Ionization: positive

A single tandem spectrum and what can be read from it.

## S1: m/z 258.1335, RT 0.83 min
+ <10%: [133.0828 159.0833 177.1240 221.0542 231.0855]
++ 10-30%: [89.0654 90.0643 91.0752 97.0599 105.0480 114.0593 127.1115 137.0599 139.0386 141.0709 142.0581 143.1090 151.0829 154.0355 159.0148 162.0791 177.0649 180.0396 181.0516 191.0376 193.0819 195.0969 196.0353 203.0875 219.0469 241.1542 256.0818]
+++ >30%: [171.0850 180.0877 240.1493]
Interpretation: Low-mass fragments fit 139.0386 C7H7O3+, 137.0599 C8H9O2+, 127.1115 C8H15O+, 91.0752 C4H11O2+. Formula: undetermined. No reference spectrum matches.
